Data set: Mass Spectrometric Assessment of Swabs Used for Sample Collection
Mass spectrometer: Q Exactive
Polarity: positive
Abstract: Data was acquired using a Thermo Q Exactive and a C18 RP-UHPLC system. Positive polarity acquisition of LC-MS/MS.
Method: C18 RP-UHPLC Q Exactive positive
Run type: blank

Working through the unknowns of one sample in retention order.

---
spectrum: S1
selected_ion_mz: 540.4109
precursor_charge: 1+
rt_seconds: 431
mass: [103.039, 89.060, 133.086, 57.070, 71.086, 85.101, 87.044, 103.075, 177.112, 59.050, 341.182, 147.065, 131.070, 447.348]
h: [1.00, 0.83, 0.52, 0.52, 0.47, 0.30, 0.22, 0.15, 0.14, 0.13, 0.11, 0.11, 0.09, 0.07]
assignment: ["C4H7O3+", "C4H9O2+", "C6H13O3+", "C4H9+", "C5H11+", "C6H13+", "C4H7O2+", "C5H11O2+", "C8H17O4+", "C3H7O+", "C14H29O9+", "C6H11O4+", "C6H11O3+", null]
Call: [M+NH4]+ of C27H54O9; a weak lead is CCCCCCCCCCCCCOCCOCCOCCOCCOCCOCCOCC(=O)O or something close to it. Class: Carboxylic acids and derivatives.
Possible structures for C27H54O9 [M+NH4]+ (probability): CCCCCCCCCCCCCOCCOCCOCCOCCOCCOCCOCC(=O)O, p=67% | other, p=33%

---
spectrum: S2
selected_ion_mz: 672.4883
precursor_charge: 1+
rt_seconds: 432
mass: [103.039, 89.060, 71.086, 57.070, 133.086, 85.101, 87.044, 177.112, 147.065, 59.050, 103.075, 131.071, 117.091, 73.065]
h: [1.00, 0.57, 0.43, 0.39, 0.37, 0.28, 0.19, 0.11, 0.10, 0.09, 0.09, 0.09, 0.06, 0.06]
assignment: ["C4H7O3+", "C4H9O2+", "C5H11+", "C4H9+", "C6H13O3+", "C6H13+", "C4H7O2+", "C8H17O4+", "C6H11O4+", "C3H7O+", "C5H11O2+", "C6H11O3+", "C6H13O2+", "C4H9O+"]
Call: [M+NH4]+ of C33H66O12; a weak lead is CCCCCCCCCCCCCOCCOCCOCCOCCOCCOCCOCCOCCOCCOCC(=O)O or something close to it. Class: Carboxylic acids and derivatives.
Possible structures for C33H66O12 [M+NH4]+ (probability): CCCCCCCCCCCCCOCCOCCOCCOCCOCCOCCOCCOCCOCCOCC(=O)O, p=53% | other, p=47%

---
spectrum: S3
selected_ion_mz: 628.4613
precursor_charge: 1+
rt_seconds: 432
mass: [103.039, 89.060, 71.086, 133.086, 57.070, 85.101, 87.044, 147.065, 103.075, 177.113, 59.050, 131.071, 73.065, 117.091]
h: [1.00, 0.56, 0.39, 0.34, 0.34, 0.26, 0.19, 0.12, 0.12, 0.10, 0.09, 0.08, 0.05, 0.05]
assignment: ["C4H7O3+", "C4H9O2+", "C5H11+", "C6H13O3+", "C4H9+", "C6H13+", "C4H7O2+", "C6H11O4+", "C5H11O2+", "C8H17O4+", "C3H7O+", "C6H11O3+", "C4H9O+", "C6H13O2+"]
Call: [M+NH4]+ of C31H62O11; a weak lead is CCCCCCCCCCCCCOCCOCCOCCOCCOCCOCCOCCOCCOCC(=O)O or something close to it.
Possible structures for C31H62O11 [M+NH4]+ (probability): CCCCCCCCCCCCCOCCOCCOCCOCCOCCOCCOCCOCCOCC(=O)O, p=58% | other, p=42%

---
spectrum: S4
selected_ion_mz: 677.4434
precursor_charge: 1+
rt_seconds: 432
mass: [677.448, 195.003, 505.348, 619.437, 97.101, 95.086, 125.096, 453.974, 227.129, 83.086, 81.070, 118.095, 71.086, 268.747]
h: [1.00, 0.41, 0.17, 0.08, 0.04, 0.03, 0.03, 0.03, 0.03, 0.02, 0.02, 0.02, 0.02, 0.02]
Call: The ion is C33H66NaO12+. Another ion of the same compound would help confirm this.

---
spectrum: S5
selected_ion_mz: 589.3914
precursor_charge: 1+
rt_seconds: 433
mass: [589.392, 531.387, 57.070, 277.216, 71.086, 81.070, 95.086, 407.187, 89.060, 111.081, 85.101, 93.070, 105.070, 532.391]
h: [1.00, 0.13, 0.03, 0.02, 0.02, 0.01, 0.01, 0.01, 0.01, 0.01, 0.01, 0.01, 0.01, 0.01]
assignment: ["C29H58NaO10+ precursor", "C27H56NaO8+", "C4H9+", "C18H29O2+", "C5H11+", "C6H9+", "C7H11+", null, "C4H9O2+", "C7H11O+", "C6H13+", "C7H9+", "C8H9+", null]
Call: Ion C29H58NaO10+, likely [M+Na]+ of C29H58O10; structure open.
Possible structures for C29H58O10 [M+Na]+ (probability): CCCCCCCCCCCCCOCCOCCOCCOCCOCCOCCOCCOCC(=O)O, p=44% | other, p=56%

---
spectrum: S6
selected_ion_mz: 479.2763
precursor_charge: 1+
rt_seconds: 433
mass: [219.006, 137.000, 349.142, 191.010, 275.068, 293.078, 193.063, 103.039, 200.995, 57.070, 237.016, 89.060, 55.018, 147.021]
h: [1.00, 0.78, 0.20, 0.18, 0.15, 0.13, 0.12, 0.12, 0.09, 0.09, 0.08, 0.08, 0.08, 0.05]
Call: Tentative formulas, best first: C23H44O8P+ (score 0.82, explains 95%). The first would be C23H43O8P as [M+H]+. Under C23H44O8P+: fragment formulas: 349.142 C15H26O7P+, 293.078 C11H18O7P+, 237.016 C7H10O7P+, 219.006 C7H8O6P+, 200.995 C7H6O5P+, 193.063 C7H14O4P+, 191.010 C6H8O5P+, 147.021 C5H8O3P+, 137.000 C3H6O4P+, 103.039 C4H7O3+, 89.060 C4H9O2+, 57.070 C4H9+, 55.018 C3H3O+.

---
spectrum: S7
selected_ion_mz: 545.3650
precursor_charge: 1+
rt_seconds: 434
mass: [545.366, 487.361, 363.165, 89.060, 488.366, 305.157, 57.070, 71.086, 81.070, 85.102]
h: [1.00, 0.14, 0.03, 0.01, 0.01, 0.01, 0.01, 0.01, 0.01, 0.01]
assignment: ["C27H54NaO9+ precursor", "C25H52NaO7+", null, "C4H9O2+", null, "C12H26NaO7+", "C4H9+", "C5H11+", "C6H9+", null]
Call: Likely CCCCCCCCCCCCCOCCOCCOCCOCCOCCOCCOCC(=O)O or a close isomer (C27H54O9, [M+Na]+). Class: Carboxylic acids and derivatives.
Possible structures for C27H54O9 [M+Na]+ (probability): CCCCCCCCCCCCCOCCOCCOCCOCCOCCOCCOCC(=O)O, p=72% | other, p=28%

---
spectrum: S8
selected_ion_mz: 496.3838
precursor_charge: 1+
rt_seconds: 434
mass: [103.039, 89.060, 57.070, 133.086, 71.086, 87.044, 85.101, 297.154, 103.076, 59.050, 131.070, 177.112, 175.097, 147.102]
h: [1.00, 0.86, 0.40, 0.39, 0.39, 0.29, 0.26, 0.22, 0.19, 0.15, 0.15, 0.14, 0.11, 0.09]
assignment: ["C4H7O3+", "C4H9O2+", "C4H9+", "C6H13O3+", "C5H11+", "C4H7O2+", "C6H13+", "C12H25O8+", "C5H11O2+", "C3H7O+", "C6H11O3+", "C8H17O4+", "C8H15O4+", "C7H15O3+"]
Call: [M+NH4]+ of C25H50O8; a weak lead is CCCCCCCCCCCCCOCCOCCOCCOCCOCCOCC(=O)O or something close to it.
Possible structures for C25H50O8 [M+NH4]+ (probability): CCCCCCCCCCCCCOCCOCCOCCOCCOCCOCC(=O)O, p=60% | other, p=40%

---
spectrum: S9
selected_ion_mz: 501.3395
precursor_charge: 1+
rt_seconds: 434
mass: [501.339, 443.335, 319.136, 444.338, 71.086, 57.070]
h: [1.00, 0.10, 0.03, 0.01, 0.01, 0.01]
assignment: ["C25H50NaO8+ precursor", null, "C12H24NaO8+", null, "C5H11+", "C4H9+"]
Call: Likely CCCCCCCCCCCCCOCCOCCOCCOCCOCCOCC(=O)O or a close isomer (C25H50O8, [M+Na]+). Class: Carboxylic acids and derivatives.
Possible structures for C25H50O8 [M+Na]+ (probability): CCCCCCCCCCCCCOCCOCCOCCOCCOCCOCC(=O)O, p=72% | other, p=28%

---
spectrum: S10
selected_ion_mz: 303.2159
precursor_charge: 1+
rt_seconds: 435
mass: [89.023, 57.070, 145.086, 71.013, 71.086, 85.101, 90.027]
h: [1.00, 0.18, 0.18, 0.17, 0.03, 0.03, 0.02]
assignment: ["C3H5O3+", "C4H9+", "C7H13O3+", "C3H3O2+", null, null, null]
Call: [M+H]+ of C16H30O5; best candidate, uncertain: dibutyl 2-butoxybutanedioate, CCCCOC(=O)CC(OCCCC)C(=O)OCCCC.
Possible structures for C16H30O5 [M+H]+ (probability): dibutyl 2-butoxybutanedioate, CCCCOC(=O)CC(OCCCC)C(=O)OCCCC, p=60% | bis(2-methylpropyl) 2-(2-methylpropoxy)butanedioate, CC(C)COC(=O)CC(OCC(C)C)C(=O)OCC(C)C, p=9% | other, p=31%

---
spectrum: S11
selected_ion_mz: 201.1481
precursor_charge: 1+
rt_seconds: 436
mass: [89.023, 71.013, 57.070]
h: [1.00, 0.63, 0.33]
assignment: ["C3H5O3+", "C3H3O2+", "C4H9+"]
Call: Ion C11H21O3+, likely [M+H]+ of C11H20O3; structure open.
Possible structures for C11H20O3 [M+H]+ (probability): octyl 3-oxopropanoate, CCCCCCCCOC(=O)CC=O, p=11% | butyl 3-butoxyprop-2-enoate, CCCCOC=CC(=O)OCCCC, p=9% | other, p=80%

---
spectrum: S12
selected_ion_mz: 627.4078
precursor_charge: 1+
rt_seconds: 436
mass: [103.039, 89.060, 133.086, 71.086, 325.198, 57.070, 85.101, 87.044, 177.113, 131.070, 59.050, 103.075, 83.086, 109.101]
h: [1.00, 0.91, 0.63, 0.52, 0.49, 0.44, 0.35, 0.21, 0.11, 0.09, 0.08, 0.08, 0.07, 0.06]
assignment: ["C4H7O3+", "C4H9O2+", "C6H13O3+", "C5H11+", "C16H30NaO5+", "C4H9+", "C6H13+", "C4H7O2+", "C8H17O4+", "C6H11O3+", "C3H7O+", "C5H11O2+", "C6H11+", "C8H13+"]
Call: Best ion formula, uncertain: C32H60NaO10+.

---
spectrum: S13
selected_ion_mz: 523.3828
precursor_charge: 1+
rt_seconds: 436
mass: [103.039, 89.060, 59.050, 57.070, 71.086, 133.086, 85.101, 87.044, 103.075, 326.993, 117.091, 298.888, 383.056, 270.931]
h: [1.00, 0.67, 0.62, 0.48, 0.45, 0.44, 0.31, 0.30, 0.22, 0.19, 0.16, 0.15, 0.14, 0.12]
assignment: ["C4H7O3+", "C4H9O2+", "C3H7O+", "C4H9+", "C5H11+", "C6H13O3+", "C6H13+", "C4H7O2+", "C5H11O2+", null, "C6H13O2+", null, null, null]
Call: Ion C27H55O9+, likely [M+H]+ of C27H54O9; structure open.

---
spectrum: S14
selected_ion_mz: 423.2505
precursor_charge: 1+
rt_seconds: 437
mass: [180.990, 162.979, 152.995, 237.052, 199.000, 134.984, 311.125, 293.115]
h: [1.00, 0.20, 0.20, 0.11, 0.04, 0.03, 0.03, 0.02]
assignment: ["C4H6O6P+", "C4H4O5P+", "C3H6O5P+", "C8H14O6P+", null, null, null, null]
Call: [M+H]+ of C20H39O7P; best candidate, uncertain: dibutyl 2-dibutoxyphosphorylbutanedioate, CCCCOC(=O)CC(C(=O)OCCCC)P(=O)(OCCCC)OCCCC. Class: Organic phosphonic acids and derivatives.
Possible structures for C20H39O7P [M+H]+ (probability): dibutyl 2-dibutoxyphosphorylbutanedioate, CCCCOC(=O)CC(C(=O)OCCCC)P(=O)(OCCCC)OCCCC, p=63% | other, p=37%

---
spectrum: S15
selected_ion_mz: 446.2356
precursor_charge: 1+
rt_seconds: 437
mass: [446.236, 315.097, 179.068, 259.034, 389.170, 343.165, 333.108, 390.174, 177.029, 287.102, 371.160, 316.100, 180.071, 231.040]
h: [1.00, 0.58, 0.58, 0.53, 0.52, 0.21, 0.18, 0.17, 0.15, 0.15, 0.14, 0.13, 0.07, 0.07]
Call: Best ion formula, uncertain: C20H39NaO7P+. What was isolated is the M+1 isotope of that ion.

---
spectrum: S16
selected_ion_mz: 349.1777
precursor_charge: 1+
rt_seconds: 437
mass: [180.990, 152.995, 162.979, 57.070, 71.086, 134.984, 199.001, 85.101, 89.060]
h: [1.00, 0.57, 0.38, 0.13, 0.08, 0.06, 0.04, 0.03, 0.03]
assignment: ["C4H6O6P+", "C3H6O5P+", "C4H4O5P+", "C4H9+", "C5H11+", "C3H4O4P+", null, null, null]
Call: Best ion formula, uncertain: C16H30O6P+. Another ion of the same compound would help confirm this.

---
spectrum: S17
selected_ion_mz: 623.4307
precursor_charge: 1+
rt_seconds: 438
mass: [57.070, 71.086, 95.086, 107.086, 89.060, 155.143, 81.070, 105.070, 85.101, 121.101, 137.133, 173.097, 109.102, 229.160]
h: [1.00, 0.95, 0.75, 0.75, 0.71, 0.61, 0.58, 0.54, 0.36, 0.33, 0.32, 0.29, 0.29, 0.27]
assignment: ["C4H9+", "C5H11+", "C7H11+", "C8H11+", null, "C10H19O+", "C6H9+", "C8H9+", "C6H13+", "C9H13+", "C10H17+", "C12H13O+", "C8H13+", null]
Call: Best ion formula, uncertain: C39H59O6+.

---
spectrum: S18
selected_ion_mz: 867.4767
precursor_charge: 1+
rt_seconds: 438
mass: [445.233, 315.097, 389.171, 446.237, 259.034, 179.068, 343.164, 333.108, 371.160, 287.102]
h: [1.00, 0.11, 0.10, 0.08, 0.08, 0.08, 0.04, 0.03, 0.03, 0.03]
assignment: ["C20H39NaO7P+", "C12H21NaO6P+", "C16H31NaO7P+", null, "C8H13NaO6P+", "C8H12NaO3+", null, null, null, null]
Call: Best ion formula, uncertain: C40H78NaO14P2+.

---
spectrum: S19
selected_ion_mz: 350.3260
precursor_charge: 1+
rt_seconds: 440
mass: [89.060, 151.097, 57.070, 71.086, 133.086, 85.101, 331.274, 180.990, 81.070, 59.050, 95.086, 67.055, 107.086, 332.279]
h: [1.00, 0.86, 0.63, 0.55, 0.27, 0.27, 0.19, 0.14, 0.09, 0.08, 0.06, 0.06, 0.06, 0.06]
assignment: [null, "C6H15O4+", "C4H9+", "C5H11+", null, "C6H13+", null, null, "C6H9+", "C3H7O+", "C7H11+", "C5H7+", "C8H11+", null]
Call: [M+NH4]+ of C19H40O4; a weak lead is 2-[2-(2-tridecoxyethoxy)ethoxy]ethanol, CCCCCCCCCCCCCOCCOCCOCCO or something close to it. Class: Organooxygen compounds.
Possible structures for C19H40O4 [M+NH4]+ (probability): 2-[2-(2-tridecoxyethoxy)ethoxy]ethanol, CCCCCCCCCCCCCOCCOCCOCCO, p=56% | 2-[2-[2-(11-methyldodecoxy)ethoxy]ethoxy]ethanol, CC(C)CCCCCCCCCCOCCOCCOCCO, p=7% | other, p=37%

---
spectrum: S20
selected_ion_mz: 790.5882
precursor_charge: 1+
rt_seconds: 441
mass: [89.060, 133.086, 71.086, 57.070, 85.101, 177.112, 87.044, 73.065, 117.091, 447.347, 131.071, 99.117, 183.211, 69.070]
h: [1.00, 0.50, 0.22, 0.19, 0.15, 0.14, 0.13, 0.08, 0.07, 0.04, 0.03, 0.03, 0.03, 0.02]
assignment: ["C4H9O2+", "C6H13O3+", "C5H11+", "C4H9+", "C6H13+", "C8H17O4+", "C4H7O2+", "C4H9O+", "C6H13O2+", null, null, null, null, null]
Call: Ion C39H84NO14+, likely [M+NH4]+ of C39H80O14; structure open.
Possible structures for C39H80O14 [M+NH4]+ (probability): CCCCCCCCCCCCCOCCOCCOCCOCCOCCOCCOCCOCCOCCOCCOCCOCCOCCO, p=26% | CC(C)CCCCCCCCCCOCCOCCOCCOCCOCCOCCOCCOCCOCCOCCOCCOCCOCCO, p=5% | other, p=69%

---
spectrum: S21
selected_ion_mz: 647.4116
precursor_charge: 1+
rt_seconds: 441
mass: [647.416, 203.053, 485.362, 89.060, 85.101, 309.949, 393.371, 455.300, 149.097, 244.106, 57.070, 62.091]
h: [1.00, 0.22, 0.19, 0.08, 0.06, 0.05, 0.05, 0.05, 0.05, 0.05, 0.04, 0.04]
assignment: ["C35H60NaO9+ precursor", "C6H12NaO6+", null, null, "C6H13+", null, "C24H50NaO2+", null, "C10H13O+", null, "C4H9+", null]
Call: Best ion formula, uncertain: C35H60NaO9+.

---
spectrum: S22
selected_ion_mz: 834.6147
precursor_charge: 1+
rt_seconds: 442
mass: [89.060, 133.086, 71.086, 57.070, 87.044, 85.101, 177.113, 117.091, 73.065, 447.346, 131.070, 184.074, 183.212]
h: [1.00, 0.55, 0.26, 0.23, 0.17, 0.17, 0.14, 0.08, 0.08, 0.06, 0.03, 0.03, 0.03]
assignment: ["C4H9O2+", "C6H13O3+", "C5H11+", "C4H9+", "C4H7O2+", "C6H13+", "C8H17O4+", "C6H13O2+", "C4H9O+", "C28H47O4+", null, null, null]
Call: Ion C41H88NO15+, likely [M+NH4]+ of C41H84O15; structure open.
Possible structures for C41H84O15 [M+NH4]+ (probability): CCCCCCCCCCCCCOCCOCCOCCOCCOCCOCCOCCOCCOCCOCCOCCOCCOCCOCCO, p=28% | CC(C)CCCCCCCCCCOCCOCCOCCOCCOCCOCCOCCOCCOCCOCCOCCOCCOCCOCCO, p=6% | other, p=66%

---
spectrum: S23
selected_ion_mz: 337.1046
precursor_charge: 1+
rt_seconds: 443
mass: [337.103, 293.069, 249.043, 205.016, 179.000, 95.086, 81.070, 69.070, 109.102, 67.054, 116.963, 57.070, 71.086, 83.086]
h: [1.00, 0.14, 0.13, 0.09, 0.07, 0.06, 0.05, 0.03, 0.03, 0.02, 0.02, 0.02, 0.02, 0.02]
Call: Best ion formula, uncertain: C18H18NaO5+. A better scan would help confirm this.

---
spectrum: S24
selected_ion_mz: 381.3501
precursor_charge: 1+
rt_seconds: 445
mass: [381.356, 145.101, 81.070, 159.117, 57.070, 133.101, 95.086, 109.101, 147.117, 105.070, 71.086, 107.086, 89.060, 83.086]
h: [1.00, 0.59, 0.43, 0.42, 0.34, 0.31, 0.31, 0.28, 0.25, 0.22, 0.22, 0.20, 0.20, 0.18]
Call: Tentative formulas, best first: C28H45+ (score 0.52, explains 95%). Under C28H45+: fragment formulas: 159.117 C12H15+, 147.117 C11H15+, 145.101 C11H13+, 133.101 C10H13+, 109.101 C8H13+, 107.086 C8H11+, 105.070 C8H9+, 95.086 C7H11+, 83.086 C6H11+, 81.070 C6H9+, 71.086 C5H11+, 57.070 C4H9+.

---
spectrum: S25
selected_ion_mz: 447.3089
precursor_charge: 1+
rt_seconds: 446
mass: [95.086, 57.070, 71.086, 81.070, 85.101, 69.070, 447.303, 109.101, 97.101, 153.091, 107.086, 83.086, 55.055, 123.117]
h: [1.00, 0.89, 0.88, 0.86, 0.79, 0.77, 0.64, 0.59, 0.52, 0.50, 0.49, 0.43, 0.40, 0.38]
assignment: ["C7H11+", "C4H9+", "C5H11+", "C6H9+", "C6H13+", "C5H9+", null, "C8H13+", "C7H13+", "C9H13O2+", "C8H11+", "C6H11+", "C4H7+", "C9H15+"]
Call: Best ion formula, uncertain: C27H43O5+.

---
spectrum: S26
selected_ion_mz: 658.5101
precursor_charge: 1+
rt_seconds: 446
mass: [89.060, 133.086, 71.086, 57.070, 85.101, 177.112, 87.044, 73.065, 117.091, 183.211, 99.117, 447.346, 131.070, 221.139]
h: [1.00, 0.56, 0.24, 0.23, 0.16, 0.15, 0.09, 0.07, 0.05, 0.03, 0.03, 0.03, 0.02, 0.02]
assignment: ["C4H9O2+", "C6H13O3+", "C5H11+", "C4H9+", "C6H13+", "C8H17O4+", "C4H7O2+", "C4H9O+", "C6H13O2+", null, null, null, null, null]
Call: [M+NH4]+ of C33H68O11; a weak lead is C13-Alcohol-10-ethoxylate, CCCCCCCCCCCCCOCCOCCOCCOCCOCCOCCOCCOCCOCCOCCO or something close to it. Class: Organooxygen compounds.
Possible structures for C33H68O11 [M+NH4]+ (probability): C13-Alcohol-10-ethoxylate, CCCCCCCCCCCCCOCCOCCOCCOCCOCCOCCOCCOCCOCCOCCO, p=38% | CC(C)CCCCCCCCCCOCCOCCOCCOCCOCCOCCOCCOCCOCCOCCO, p=4% | other, p=58%

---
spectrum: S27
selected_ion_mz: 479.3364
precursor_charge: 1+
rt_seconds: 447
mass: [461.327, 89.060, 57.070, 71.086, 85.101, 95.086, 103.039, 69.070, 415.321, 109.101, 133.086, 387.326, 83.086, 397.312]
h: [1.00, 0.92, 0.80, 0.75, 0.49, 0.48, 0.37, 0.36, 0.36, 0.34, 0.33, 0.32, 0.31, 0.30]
assignment: ["C28H45O5+", null, "C4H9+", "C5H11+", "C6H13+", "C7H11+", "C4H7O3+", "C5H9+", "C27H43O3+", "C8H13+", null, "C26H43O2+", "C6H11+", null]
Call: The ion is C28H47O6+. A better scan would help confirm this.

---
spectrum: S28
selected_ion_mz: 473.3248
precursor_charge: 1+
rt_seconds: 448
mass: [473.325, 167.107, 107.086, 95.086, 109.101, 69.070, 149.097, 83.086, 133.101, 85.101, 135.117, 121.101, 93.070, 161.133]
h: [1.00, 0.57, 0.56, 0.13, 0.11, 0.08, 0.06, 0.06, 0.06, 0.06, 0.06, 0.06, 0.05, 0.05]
assignment: ["C27H46NaO5+ precursor", "C10H15O2+", "C8H11+", "C7H11+", "C8H13+", "C5H9+", "C10H13O+", "C6H11+", "C10H13+", "C6H13+", "C10H15+", "C9H13+", "C7H9+", "C12H17+"]
Call: Best ion formula, uncertain: C27H46NaO5+.

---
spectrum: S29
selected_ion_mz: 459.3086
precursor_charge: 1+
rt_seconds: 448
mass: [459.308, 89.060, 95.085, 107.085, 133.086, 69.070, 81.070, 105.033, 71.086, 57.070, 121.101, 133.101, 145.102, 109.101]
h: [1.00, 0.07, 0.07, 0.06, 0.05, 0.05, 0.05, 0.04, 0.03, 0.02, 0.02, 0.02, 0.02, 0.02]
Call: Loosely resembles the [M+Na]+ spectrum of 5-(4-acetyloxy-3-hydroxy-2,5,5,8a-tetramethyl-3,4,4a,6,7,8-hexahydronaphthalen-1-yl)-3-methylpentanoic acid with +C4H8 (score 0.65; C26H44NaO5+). Fragments with one fitting formula: 145.102 C11H13+, 133.101 C10H13+, 121.101 C9H13+, 109.101 C8H13+, 107.085 C8H11+, 95.085 C7H11+, 89.060 C4H9O2+, 81.070 C6H9+, 71.086 C5H11+, 69.070 C5H9+, 57.070 C4H9+.
